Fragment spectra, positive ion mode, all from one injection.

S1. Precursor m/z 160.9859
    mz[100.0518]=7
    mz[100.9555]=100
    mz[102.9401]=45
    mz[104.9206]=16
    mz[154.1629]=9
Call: Reads as inorganic or metal-containing ion. Observed at 11.8 min.

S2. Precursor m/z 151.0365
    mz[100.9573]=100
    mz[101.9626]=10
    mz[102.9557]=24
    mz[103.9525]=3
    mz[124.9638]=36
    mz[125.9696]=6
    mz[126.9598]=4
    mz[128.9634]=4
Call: Reads as inorganic or metal-containing ion. Observed at 12.9 min.

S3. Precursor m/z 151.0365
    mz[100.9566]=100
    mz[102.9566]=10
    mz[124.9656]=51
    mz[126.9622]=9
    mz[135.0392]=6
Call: Reads as inorganic or metal-containing ion. Observed at 14.1 min.

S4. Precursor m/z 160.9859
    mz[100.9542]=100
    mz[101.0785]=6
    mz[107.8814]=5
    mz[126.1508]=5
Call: Reads as inorganic or metal-containing ion. Observed at 13.5 min.

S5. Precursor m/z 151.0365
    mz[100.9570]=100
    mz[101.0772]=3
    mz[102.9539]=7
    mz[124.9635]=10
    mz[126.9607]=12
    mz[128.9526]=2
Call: Reads as inorganic or metal-containing ion. Observed at 11.8 min.

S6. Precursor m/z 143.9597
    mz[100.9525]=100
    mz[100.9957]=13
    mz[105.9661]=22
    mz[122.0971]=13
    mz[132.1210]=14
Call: Neutral losses: HNCO to 100.9525. Observed at 12.1 min.

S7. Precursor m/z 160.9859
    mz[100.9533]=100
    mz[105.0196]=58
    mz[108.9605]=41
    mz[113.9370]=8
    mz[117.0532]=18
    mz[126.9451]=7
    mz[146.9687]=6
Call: Reads as inorganic or metal-containing ion. Observed at 12.8 min.

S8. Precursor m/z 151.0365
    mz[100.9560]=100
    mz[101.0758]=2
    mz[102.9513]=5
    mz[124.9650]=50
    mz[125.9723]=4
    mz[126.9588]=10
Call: Reads as inorganic or metal-containing ion. Observed at 12.7 min.

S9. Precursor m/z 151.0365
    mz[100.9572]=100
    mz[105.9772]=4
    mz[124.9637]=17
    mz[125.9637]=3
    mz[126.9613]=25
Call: Reads as inorganic or metal-containing ion. Observed at 13.6 min.

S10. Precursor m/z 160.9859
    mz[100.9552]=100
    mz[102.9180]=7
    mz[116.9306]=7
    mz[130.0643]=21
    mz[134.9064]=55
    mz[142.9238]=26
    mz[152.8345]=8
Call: Reads as inorganic or metal-containing ion. Observed at 13.8 min.

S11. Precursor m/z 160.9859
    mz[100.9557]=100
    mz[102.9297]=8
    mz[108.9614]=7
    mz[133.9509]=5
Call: Reads as inorganic or metal-containing ion. Observed at 14.2 min.

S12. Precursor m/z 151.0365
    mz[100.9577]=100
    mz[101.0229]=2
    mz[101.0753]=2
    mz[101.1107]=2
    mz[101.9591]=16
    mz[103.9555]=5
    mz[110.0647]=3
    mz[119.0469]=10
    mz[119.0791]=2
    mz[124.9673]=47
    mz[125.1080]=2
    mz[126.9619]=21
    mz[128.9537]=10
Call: Reads as inorganic or metal-containing ion. Observed at 12.5 min.

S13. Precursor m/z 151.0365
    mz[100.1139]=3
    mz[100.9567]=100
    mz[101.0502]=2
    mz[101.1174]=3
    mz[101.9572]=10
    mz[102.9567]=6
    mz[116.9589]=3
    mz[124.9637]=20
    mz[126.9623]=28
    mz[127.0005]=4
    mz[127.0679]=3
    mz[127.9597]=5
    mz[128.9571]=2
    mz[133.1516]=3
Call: Reads as inorganic or metal-containing ion. Observed at 12.3 min.

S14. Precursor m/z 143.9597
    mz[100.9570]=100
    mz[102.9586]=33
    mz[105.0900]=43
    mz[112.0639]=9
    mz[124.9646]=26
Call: Reads as inorganic or metal-containing ion. Observed at 11.8 min.

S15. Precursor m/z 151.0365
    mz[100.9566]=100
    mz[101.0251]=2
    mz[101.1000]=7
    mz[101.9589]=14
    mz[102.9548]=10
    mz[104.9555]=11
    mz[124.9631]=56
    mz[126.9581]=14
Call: Reads as inorganic or metal-containing ion. Observed at 12.0 min.

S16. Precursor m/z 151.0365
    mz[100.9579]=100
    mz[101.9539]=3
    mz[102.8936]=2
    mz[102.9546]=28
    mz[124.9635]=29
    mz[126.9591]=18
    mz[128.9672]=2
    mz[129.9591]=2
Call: Reads as inorganic or metal-containing ion. Observed at 13.1 min.

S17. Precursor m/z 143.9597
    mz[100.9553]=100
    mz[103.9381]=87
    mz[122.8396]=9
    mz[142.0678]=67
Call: Reads as inorganic or metal-containing ion. Observed at 14.0 min.

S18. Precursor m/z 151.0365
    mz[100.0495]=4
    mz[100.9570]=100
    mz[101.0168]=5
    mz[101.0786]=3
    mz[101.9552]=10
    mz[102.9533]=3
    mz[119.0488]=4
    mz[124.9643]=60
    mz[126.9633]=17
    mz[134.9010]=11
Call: Reads as inorganic or metal-containing ion. Observed at 12.6 min.

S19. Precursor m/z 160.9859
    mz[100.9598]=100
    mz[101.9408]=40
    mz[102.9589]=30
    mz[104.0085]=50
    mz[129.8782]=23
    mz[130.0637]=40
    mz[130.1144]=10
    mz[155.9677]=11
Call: Reads as inorganic or metal-containing ion. Observed at 13.4 min.

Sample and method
Acquired on: 6530 QTOF/MS
This injection: run type: blank
Title: sildenafil citrate in vitro metabolism data at human, rat, mouse, monkey, dog microsome
Repository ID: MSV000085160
